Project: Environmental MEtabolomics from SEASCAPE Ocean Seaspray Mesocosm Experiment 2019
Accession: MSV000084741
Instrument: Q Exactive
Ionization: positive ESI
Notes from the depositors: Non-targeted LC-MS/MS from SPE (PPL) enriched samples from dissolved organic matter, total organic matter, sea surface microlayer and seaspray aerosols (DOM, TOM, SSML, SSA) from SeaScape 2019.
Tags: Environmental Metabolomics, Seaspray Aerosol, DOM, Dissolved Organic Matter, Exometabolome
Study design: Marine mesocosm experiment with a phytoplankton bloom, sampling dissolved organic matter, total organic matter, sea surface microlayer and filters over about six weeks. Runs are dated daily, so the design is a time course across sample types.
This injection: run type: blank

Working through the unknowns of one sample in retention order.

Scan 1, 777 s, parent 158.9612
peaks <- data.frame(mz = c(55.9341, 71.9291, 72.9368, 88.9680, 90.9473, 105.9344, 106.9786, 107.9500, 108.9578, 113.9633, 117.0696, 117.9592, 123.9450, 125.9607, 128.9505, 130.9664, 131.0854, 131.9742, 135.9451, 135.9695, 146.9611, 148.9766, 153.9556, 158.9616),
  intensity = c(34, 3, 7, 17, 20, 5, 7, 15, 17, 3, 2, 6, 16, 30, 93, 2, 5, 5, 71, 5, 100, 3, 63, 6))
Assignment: Reads as inorganic or metal-containing ion. (p = 0.80)

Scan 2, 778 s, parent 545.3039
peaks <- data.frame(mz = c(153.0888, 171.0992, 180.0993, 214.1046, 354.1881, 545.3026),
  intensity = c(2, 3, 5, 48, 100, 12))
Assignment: Formula candidates: C24H46N2NaO10+ 0.53. If right, neutral C24H46N2O10, [M+Na]+. If C24H46N2NaO10+: peaks explained: 354.1881 C16H29NNaO6+, 214.1046 C8H17NNaO4+, 180.0993 C8H15NNaO2+.

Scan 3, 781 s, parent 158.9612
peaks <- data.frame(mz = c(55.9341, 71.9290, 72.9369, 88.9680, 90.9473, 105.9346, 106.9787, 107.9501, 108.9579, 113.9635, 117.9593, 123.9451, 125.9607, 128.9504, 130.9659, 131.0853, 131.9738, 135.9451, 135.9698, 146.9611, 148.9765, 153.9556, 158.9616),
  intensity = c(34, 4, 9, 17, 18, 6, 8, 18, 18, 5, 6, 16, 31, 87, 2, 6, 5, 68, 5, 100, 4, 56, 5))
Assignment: Reads as inorganic or metal-containing ion. (p = 0.80)

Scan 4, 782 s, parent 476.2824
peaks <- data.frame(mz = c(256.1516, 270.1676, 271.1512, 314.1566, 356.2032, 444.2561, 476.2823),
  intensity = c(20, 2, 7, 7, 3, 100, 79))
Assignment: Mass differences fit CH4O to 444.2561. Formula candidates: C21H43NNaO9+ 0.44.

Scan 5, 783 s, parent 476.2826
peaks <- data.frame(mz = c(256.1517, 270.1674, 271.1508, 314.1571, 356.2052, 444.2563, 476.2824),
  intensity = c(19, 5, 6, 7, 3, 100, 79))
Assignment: Mass differences fit CH4O to 444.2563. Formula candidates: C21H43NNaO9+ 0.41.

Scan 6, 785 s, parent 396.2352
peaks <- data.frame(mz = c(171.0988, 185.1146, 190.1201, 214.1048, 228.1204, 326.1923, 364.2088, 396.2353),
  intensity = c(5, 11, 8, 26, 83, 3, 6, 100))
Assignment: Best ion formula, uncertain: C19H35NNaO6+. (p = 0.58).
Assigned peaks: 171.0988 C7H16NaO3+ | 185.1146 C8H18NaO3+ | 190.1201 C10H17NNaO+ | 214.1048 C8H17NNaO4+ loss of C11H18O2 | 228.1204 C9H19NNaO4+ loss of C10H16O2 | 364.2088 C18H31NNaO5+ loss of CH4O | 396.2353 C19H35NNaO6+ (precursor)

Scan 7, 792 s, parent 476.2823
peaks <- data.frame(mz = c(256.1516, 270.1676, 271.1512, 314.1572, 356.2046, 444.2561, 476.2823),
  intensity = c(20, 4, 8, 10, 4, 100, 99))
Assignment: Mass differences fit CH4O to 444.2561. Formula candidates: C21H43NNaO9+ 0.30.

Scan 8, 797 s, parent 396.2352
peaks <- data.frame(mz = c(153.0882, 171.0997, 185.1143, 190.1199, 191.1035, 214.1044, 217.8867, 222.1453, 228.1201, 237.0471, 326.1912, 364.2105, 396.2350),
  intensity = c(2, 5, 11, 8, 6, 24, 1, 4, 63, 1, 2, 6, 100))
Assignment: Best ion formula, uncertain: C19H35NNaO6+. (p = 0.58).
Assigned peaks: 171.0997 C7H16NaO3+ | 185.1143 C8H18NaO3+ | 190.1199 C10H17NNaO+ | 191.1035 C10H16NaO2+ | 214.1044 C8H17NNaO4+ loss of C11H18O2 | 222.1453 C11H21NNaO2+ loss of C8H14O4 | 228.1201 C9H19NNaO4+ loss of C10H16O2 | 396.2350 C19H35NNaO6+ (precursor)

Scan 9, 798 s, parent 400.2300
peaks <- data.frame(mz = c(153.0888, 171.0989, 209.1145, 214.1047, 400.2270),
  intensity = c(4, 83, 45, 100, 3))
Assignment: Formula candidates: C18H35NNaO7+ 0.70. If right, neutral C18H35NO7, [M+Na]+. If C18H35NNaO7+: assigned ions: 214.1047 C8H17NNaO4+, 209.1145 C10H18NaO3+, 171.0989 C7H16NaO3+.

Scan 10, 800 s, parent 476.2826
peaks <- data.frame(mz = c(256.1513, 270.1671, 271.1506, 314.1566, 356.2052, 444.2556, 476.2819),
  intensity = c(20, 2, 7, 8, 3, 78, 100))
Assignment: Mass differences fit CH4O to 444.2556. Formula candidates: C21H43NNaO9+ 0.49.

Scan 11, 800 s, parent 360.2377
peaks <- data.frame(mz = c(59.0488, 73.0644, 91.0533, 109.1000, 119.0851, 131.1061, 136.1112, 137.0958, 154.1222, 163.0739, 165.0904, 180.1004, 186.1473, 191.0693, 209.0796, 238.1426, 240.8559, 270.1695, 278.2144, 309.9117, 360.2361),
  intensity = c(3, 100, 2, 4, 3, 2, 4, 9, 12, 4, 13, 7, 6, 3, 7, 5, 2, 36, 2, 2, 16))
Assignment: C18H34NO6+; most likely C18H33NO6 as [M+H]+. No structure assigned. (p = 0.83).
Assigned peaks: 73.0644 C4H9O+ | 109.1000 C8H13+ | 137.0958 C9H13O+ | 154.1222 C9H16NO+ | 165.0904 C10H13O2+ loss of C8H21NO4 | 270.1695 C14H24NO4+ loss of C4H10O2 | 360.2361 C18H34NO6+ (precursor)

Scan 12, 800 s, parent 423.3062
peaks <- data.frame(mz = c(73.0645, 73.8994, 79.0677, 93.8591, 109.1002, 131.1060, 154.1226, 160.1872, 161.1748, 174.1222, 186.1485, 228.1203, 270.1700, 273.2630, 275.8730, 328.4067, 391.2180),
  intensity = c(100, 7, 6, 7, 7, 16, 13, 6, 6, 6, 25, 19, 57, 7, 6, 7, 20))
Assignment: Small ions: 154.1226 C9H16NO+, 131.1060 C7H15O2+, 73.0645 C4H9O+. Formula candidates: C20H43N2O7+ 0.11.

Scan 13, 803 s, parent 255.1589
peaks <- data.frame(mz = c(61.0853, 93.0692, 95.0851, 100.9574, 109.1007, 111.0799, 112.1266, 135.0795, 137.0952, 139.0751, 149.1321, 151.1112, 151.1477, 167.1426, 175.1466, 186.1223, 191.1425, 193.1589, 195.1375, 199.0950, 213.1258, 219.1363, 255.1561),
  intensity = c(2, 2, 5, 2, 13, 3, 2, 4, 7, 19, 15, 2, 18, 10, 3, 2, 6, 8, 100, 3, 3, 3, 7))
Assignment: C14H23O4+; most likely C14H22O4 as [M+H]+. No structure assigned. (p = 0.89).
Assigned peaks: 95.0851 C7H11+ loss of C7H12O4 | 109.1007 C8H13+ loss of C6H10O4 | 137.0952 C9H13O+ loss of C5H10O3 | 139.0751 C8H11O2+ loss of C6H12O2 | 149.1321 C11H17+ loss of C3H6O4 | 151.1477 C11H19+ loss of C3H4O4 | 167.1426 C11H19O+ loss of C3H4O3 | 191.1425 C13H19O+ loss of CH2O2 + H2O | 193.1589 C13H21O+ loss of CH2O3 | 195.1375 C12H19O2+ loss of C2H4O2 | 255.1561 C14H23O4+ (precursor)

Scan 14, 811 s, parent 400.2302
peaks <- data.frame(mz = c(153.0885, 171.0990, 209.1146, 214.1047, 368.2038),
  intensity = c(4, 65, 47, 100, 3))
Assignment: Formula candidates: C18H35NNaO7+ 0.56. If right, neutral C18H35NO7, [M+Na]+. If C18H35NNaO7+: fragment formulas: 214.1047 C8H17NNaO4+, 209.1146 C10H18NaO3+, 171.0990 C7H16NaO3+, 153.0885 C7H14NaO2+.

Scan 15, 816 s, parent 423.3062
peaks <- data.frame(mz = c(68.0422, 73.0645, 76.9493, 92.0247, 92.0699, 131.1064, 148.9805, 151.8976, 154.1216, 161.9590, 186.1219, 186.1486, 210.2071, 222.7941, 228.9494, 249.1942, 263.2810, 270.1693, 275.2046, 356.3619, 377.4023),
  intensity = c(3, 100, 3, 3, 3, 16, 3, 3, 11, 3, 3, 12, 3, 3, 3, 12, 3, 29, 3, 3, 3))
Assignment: Small ions: 131.1064 C7H15O2+, 73.0645 C4H9O+.

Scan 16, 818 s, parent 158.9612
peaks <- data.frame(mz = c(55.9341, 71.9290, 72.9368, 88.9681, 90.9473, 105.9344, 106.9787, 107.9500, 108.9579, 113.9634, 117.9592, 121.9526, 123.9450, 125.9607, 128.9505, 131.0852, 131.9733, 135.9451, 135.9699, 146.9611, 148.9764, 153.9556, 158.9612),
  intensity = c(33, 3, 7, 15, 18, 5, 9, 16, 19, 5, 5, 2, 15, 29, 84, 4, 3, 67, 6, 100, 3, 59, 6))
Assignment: Reads as inorganic or metal-containing ion. (p = 0.80)
